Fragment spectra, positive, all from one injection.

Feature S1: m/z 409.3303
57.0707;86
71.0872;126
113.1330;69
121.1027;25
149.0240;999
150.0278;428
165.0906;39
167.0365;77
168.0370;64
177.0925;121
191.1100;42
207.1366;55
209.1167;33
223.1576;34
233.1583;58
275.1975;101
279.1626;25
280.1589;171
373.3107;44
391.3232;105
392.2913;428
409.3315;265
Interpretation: Neutral losses: H2O to 391.3232. Small ions: 113.1330 C8H17+, 57.0707 C4H9+. Elutes at 5.0 min.

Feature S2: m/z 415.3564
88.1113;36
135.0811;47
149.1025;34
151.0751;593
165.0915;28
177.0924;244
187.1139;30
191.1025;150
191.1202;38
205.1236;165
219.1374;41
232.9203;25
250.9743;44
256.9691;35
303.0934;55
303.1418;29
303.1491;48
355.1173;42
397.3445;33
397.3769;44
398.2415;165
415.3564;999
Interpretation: Composition C28H47O2+; not identified further. This scan alone may not settle the call. (p = 0.96). Elutes at 5.0 min.
Fragment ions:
135.0811 C9H11O+
151.0751 C9H11O2+
165.0915 C10H13O2+
177.0924 C11H13O2+
205.1236 C13H17O2+
219.1374 C14H19O2+
397.3445 C28H45O+ loss of H2O
415.3564 precursor
Possible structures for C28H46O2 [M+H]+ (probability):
CC(C)=CCCC(C)CCCC(C)CCCC1(C)CCc2cc(O)c(C)c(C)c2O1: 0.15
CC(=CCCC(C)CCCC1(C)CCc2c(C)c(O)cc(C)c2O1)CCCC(C)C: 0.07
CC(=CCC1=CC(=O)C(C)=C(C)C1=O)CCCC(C)CCCC(C)CCCC(C)C: 0.06
not listed: 0.72

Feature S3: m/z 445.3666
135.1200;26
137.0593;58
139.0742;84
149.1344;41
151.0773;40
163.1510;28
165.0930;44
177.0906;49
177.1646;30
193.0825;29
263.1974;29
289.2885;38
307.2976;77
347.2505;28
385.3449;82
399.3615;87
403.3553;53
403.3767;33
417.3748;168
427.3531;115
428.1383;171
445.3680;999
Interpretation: Ion formula probably C29H49O3+. Elutes at 5.0 min.

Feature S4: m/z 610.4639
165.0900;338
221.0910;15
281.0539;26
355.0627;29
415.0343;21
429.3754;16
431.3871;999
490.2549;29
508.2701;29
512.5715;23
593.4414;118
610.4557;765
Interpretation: Neutral losses: NH3 to 593.4414. Formula candidates: C33H65NNaO7+ (70% of fragment height). Elutes at 5.0 min.

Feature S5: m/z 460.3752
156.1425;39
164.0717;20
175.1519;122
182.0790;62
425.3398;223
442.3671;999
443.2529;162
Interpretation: Ion formula probably C29H50NO3+. (p = 0.75). Elutes at 5.1 min.
Fragment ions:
425.3398 C29H45O2+ loss of H2O + NH3
442.3671 C29H48NO2+ loss of H2O

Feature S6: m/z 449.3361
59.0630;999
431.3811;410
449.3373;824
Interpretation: Ion formula probably C26H45N2O4+. Another ion of the same compound would help confirm this. Much of the strong signal is not assigned to this ion. Elutes at 5.1 min.

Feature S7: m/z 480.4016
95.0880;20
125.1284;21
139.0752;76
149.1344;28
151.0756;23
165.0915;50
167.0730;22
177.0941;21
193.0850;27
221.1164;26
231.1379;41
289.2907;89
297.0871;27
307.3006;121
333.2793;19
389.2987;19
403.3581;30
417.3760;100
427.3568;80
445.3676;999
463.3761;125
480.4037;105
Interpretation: Ion C29H54NO4+, likely [M+NH4]+ of C29H50O4; structure open. (p = 0.80). Elutes at 5.1 min.
Fragment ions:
139.0752 C8H11O2+
165.0915 C10H13O2+
231.1379 C15H19O2+
289.2907 C21H37+
307.3006 C21H39O+
417.3760 C28H49O2+ loss of CH5NO2
427.3568 C29H47O2+ loss of 2 H2O + NH3
445.3676 C29H49O3+ loss of H2O + NH3
463.3761 C29H51O4+ loss of NH3
480.4037 precursor
Possible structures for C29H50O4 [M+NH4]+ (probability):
Alpha-Tocospiro A, CC(=O)C1(O)C(C)=C(C)C(=O)C12CCC(C)(CCCC(C)CCCC(C)CCCC(C)C)O2: 0.19
CC1=C(C)C(=O)C2(CCC(C)(O)CCCC(C)CCCC(C)CCCC(C)C)OC2(C)C1=O: 0.12
CC(=O)C12OC(C)(CCCC(C)CCCC(C)CCCC(C)C)CCC1(O)C(=O)C(C)=C2C: 0.07
not listed: 0.62

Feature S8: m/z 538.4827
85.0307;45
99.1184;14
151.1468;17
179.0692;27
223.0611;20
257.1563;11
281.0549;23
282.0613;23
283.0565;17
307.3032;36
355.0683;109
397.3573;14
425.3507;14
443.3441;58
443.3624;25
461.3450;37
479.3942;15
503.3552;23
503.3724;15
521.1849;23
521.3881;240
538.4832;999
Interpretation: Likely siloxane background ion. This scan alone may not settle the call. (p = 0.93). Elutes at 5.1 min.

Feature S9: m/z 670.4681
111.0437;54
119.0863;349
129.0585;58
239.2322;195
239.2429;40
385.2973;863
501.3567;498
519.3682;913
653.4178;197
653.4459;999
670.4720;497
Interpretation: Ion formula probably C40H64NO7+. (p = 0.62). Elutes at 5.1 min.
Fragment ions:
111.0437 C6H7O2+
119.0863 C9H11+
385.2973 C22H41O5+
501.3567 C31H49O5+
519.3682 C31H51O6+
653.4459 C40H61O7+ loss of NH3
670.4720 precursor

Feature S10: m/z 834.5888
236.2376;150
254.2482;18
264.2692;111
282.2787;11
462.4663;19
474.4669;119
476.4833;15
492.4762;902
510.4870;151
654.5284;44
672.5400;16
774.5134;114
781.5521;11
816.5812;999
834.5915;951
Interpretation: Tentatively the lipid Hex2Cer 32:1;O2 (C44H83NO13, [M+H]+). (p = 0.57). Elutes at 5.2 min.
Fragment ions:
236.2376 C16H30N+
264.2692 C18H34N+
474.4669 C32H60NO+
492.4762 C32H62NO2+
510.4870 C32H64NO3+
654.5284 C38H72NO7+
774.5134 C41H74O13+•
816.5812 C44H82NO12+ loss of H2O
834.5915 precursor

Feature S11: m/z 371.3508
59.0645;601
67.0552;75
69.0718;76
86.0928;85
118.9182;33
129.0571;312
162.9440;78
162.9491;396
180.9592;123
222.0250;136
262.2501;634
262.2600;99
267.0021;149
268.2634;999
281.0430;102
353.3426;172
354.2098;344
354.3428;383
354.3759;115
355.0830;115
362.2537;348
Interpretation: Neutral losses: H2O to 353.3426. Small ions: 67.0552 C5H7+. Elutes at 5.2 min.

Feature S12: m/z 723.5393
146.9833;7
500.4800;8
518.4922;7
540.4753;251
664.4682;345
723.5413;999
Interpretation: Tentatively the lipid SM 34:2;O2 (C39H77N2O6P, [M+Na]+). (p = 0.55). Elutes at 5.3 min.
Fragment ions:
664.4682 C36H68NNaO6P+ loss of C3H9N
723.5413 precursor

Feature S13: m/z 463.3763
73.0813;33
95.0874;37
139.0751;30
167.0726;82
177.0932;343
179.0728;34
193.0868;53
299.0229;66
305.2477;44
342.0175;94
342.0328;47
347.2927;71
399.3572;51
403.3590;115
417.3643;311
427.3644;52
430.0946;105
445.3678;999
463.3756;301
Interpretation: Ion formula probably C29H51O4+. This scan alone may not settle the call. (p = 0.75). Elutes at 5.4 min.
Fragment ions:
193.0868 C11H13O3+
305.2477 C20H33O2+
347.2927 C23H39O2+
403.3590 C27H47O2+ loss of C2H4O2
445.3678 C29H49O3+ loss of H2O
463.3756 precursor
Possible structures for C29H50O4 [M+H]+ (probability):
Alpha-Tocospiro A, CC(=O)C1(O)C(C)=C(C)C(=O)C12CCC(C)(CCCC(C)CCCC(C)CCCC(C)C)O2: 0.07
CC(=O)C12OC(C)(CCCC(C)CCCC(C)CCCC(C)C)CCC1(O)C(=O)C(C)=C2C: 0.04
not listed: 0.89

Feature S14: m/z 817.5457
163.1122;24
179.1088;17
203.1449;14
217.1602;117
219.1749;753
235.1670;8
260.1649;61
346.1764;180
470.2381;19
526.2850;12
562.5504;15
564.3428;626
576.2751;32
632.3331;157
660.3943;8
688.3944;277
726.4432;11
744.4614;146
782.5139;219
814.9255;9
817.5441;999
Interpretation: Ion C48H73N4O7+, likely [M+NH4]+ of C48H69N3O7; structure open. (p = 0.74). Elutes at 5.4 min.
Fragment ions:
217.1602 C15H21O+
219.1749 C15H23O+
260.1649 C16H22NO2+
346.1764 C18H24N3O4+
564.3428 C33H46N3O5+
576.2751 C32H38N3O7+
632.3331 C36H46N3O7+
688.3944 C40H54N3O7+
744.4614 C44H62N3O7+ loss of C4H11N
782.5139 C48H68N3O6+ loss of H2O + NH3
817.5441 precursor
Possible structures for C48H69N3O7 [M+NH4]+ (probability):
CC(C)(C)c1cc(Cn2c(=O)n(Cc3cc(C(C)(C)C)c(O)c(C(C)(C)C)c3)c(=O)n(C(O)c3cc(C(C)(C)C)c(O)c(C(C)(C)C)c3)c2=O)cc(C(C)(C)C)c1O (in silico): 0.12
CC(C)(C)c1cc(Cn2c(=O)n(Cc3cc(C(C)(C)C)c(O)c(C(C)(C)C)c3)c(=O)n(Cc3cc(C(C)(C)C)c(O)c(C(C)(C)CO)c3)c2=O)cc(C(C)(C)C)c1O (in silico): 0.04
not listed: 0.84

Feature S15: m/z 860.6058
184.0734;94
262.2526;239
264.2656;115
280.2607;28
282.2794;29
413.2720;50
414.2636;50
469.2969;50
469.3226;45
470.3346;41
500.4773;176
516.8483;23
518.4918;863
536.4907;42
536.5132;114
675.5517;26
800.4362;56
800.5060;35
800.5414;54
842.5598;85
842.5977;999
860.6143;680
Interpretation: Tentatively the lipid Hex2Cer 34:2;O2 (C46H85NO13, [M+H]+). (p = 0.80). Elutes at 5.4 min.
Fragment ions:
262.2526 C18H32N+
414.2636 C25H36NO4+
469.2969 C29H41O5+
470.3346 C22H48NO9+
518.4918 C34H64NO2+
842.5977 C46H84NO12+ loss of H2O
860.6143 precursor

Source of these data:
Sample origin: Homo sapiens
This injection: time: visit 1; clinical group: metabolic syndrome; material: plasma
Title: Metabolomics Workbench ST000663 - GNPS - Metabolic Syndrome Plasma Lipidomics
